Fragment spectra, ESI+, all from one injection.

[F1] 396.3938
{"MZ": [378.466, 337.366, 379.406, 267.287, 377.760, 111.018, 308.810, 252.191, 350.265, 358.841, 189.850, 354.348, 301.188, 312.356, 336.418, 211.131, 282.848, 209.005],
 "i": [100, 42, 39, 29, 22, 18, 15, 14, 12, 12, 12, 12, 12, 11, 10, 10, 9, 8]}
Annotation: Precursor loses C3H6 to 354.348. Fragments with one fitting formula: 111.018 C4H3N2O2+. No formula scored well. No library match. It comes off at 37.3 min.

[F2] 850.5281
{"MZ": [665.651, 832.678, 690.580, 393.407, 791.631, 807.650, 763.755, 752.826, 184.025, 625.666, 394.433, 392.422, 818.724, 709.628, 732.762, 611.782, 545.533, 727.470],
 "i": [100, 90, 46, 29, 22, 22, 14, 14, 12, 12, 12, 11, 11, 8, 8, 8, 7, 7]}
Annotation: Best ion formula, uncertain: C46H76NO13+. Much of the strong signal is not assigned to this ion. It comes off at 35.3 min.

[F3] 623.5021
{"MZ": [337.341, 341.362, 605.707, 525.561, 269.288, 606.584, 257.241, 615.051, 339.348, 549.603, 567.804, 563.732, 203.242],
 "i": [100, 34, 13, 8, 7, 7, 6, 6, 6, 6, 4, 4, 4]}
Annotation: Composition C41H67O4+; not identified further. A better scan would help confirm this. Much of the strong signal is not assigned to this ion. It comes off at 38.5 min.

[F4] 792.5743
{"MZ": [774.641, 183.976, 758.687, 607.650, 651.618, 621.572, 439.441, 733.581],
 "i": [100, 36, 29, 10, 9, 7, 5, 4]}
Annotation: Best ion formula, uncertain: C42H83NO10P+. Much of the strong signal is not assigned to this ion. It comes off at 41.0 min.

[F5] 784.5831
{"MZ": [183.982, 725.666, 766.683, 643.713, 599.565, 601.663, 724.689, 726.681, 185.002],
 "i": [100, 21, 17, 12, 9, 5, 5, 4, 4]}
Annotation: Best ion formula, uncertain: C44H83NO8P+. Much of the strong signal is not assigned to this ion. It comes off at 35.9 min.

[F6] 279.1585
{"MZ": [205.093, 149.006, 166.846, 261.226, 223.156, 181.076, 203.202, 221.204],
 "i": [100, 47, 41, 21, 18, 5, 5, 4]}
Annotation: Best ion formula, uncertain: C16H23O4+. A better scan would help confirm this. Much of the strong signal is not assigned to this ion. It comes off at 37.1 min.

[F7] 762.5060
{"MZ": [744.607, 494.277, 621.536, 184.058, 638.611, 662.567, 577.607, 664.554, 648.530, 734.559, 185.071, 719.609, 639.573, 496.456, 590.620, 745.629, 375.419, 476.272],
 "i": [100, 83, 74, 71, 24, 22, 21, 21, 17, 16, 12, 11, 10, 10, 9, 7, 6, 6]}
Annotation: Best ion formula, uncertain: C41H74NNaO8P+. A better scan would help confirm this. It comes off at 38.3 min.

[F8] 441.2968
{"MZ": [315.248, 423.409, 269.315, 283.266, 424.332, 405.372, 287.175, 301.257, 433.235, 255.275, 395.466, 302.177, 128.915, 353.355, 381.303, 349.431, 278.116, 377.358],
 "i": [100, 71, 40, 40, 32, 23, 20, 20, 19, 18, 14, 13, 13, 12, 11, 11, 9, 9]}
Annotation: Best ion formula, uncertain: C26H42NaO4+. This ion alone may not settle the call. Much of the strong signal is not assigned to this ion. It comes off at 39.2 min.

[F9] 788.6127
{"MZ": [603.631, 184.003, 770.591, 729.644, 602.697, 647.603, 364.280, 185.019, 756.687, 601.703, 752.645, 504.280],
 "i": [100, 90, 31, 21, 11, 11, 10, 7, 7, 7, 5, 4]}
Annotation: Best ion formula, uncertain: C44H87NO8P+. It comes off at 33.9 min.

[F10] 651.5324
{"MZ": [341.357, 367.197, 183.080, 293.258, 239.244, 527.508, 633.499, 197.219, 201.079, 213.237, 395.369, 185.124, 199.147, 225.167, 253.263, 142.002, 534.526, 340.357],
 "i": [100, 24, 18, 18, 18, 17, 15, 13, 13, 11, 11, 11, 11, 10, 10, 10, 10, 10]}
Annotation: Composition C43H71O4+; not identified further. A better scan would help confirm this. Much of the strong signal is not assigned to this ion. It comes off at 42.7 min.

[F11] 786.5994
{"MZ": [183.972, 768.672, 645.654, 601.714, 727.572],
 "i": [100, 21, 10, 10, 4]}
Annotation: Best ion formula, uncertain: C44H85NO8P+. Much of the strong signal is not assigned to this ion. It comes off at 41.6 min.

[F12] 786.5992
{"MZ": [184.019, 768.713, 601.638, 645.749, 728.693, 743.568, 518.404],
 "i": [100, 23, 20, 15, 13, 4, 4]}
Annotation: Best ion formula, uncertain: C44H85NO8P+. Much of the strong signal is not assigned to this ion. It comes off at 38.5 min.

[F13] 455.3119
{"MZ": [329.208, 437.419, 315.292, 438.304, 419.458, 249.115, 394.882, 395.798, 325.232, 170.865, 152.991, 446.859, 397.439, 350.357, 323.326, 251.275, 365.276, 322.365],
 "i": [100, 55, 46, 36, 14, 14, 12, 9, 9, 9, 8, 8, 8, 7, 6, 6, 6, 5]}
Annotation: Best ion formula, uncertain: C27H44NaO4+. It comes off at 41.6 min.

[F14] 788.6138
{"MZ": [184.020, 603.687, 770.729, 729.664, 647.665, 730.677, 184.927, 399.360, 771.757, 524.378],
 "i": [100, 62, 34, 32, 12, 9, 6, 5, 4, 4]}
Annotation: Best ion formula, uncertain: C44H87NO8P+. Much of the strong signal is not assigned to this ion. It comes off at 42.1 min.

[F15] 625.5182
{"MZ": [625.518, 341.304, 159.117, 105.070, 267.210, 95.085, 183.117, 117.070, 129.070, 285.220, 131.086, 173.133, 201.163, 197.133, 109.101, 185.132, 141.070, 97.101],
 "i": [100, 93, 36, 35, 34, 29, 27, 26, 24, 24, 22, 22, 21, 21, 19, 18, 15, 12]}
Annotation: Best ion formula, uncertain: C41H69O4+. It comes off at 40.0 min.
Peak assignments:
- 95.085 C7H11+
- 97.101 C7H13+
- 105.070 C8H9+
- 109.101 C8H13+
- 117.070 C9H9+
- 129.070 C10H9+
- 131.086 C10H11+
- 141.070 C11H9+
- 159.117 C12H15+
- 173.133 C13H17+
- 183.117 C14H15+
- 185.132 C14H17+
- 197.133 C15H17+
- 201.163 C15H21+
- 267.210 C20H27+
- 285.220 C20H29O+
- 341.304 C21H41O3+
- 625.518 precursor

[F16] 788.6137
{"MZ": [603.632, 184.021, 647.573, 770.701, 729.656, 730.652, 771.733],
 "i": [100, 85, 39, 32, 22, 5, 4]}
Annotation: Likely the lipid PC 36:1 (C44H86NO8P, [M+H]+). It comes off at 39.6 min.
Peak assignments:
- 647.573 C38H80O5P+

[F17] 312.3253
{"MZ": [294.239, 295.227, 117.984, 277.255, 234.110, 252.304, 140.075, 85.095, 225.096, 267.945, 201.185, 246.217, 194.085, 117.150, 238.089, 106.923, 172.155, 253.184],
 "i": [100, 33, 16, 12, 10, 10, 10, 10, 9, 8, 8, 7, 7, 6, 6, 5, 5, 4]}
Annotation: Best ion formula, uncertain: C20H42NO+. Much of the strong signal is not assigned to this ion. It comes off at 35.0 min.

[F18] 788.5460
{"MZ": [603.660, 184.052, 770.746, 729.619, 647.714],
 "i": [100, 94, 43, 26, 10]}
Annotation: Best ion formula, uncertain: C42H79NO10P+. This ion alone may not settle the call. Much of the strong signal is not assigned to this ion. It comes off at 36.0 min.

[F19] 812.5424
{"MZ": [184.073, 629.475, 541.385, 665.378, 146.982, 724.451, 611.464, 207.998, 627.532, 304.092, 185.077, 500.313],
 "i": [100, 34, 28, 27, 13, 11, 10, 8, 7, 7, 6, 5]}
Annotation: Best ion formula, uncertain: C44H79NO10P+. The call may need more than this one scan. It comes off at 36.7 min.
Peak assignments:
- 184.073 C5H15NO4P+
- 500.313 C26H47NO6P+
- 627.532 C41H71O4+
- 724.451 C39H67NO9P+ (loss of C5H12O)

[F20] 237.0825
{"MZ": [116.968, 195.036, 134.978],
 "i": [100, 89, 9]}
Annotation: Likely calcium adduct ion: CaC8H21O3S+. It comes off at 36.3 min.

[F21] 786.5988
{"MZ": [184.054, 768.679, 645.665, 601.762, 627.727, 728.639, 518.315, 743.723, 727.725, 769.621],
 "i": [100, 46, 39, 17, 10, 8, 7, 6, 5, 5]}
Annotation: Best ion formula, uncertain: C44H85NO8P+. Much of the strong signal is not assigned to this ion. It comes off at 39.5 min.

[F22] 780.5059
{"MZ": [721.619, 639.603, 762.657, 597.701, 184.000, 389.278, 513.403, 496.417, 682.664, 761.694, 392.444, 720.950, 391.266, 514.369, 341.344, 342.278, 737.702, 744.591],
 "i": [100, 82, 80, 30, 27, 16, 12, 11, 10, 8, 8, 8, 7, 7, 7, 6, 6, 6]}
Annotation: Best ion formula, uncertain: C43H73NO9P+. What was isolated is the M+2 isotope of that ion. It comes off at 36.5 min.

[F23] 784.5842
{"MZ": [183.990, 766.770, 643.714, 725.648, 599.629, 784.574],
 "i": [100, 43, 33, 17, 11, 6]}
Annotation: Best ion formula, uncertain: C44H83NO8P+. A better scan would help confirm this. It comes off at 42.9 min.

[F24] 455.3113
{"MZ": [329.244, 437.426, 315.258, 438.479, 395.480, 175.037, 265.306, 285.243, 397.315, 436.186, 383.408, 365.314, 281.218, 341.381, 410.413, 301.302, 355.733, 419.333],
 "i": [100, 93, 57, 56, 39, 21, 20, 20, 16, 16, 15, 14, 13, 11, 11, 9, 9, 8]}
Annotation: Best ion formula, uncertain: C27H44NaO4+. It comes off at 42.6 min.

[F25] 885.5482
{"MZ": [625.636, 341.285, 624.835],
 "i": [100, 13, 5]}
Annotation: Best ion formula, uncertain: C47H82O13P+. A better scan would help confirm this. Much of the strong signal is not assigned to this ion. It comes off at 38.8 min.

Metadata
Sample origin: Papio anubis
Acquired on: LTQ Orbitrap Velos (Thermo Scientific)
Sample metadata: material: fetal cardiac tissue
Project: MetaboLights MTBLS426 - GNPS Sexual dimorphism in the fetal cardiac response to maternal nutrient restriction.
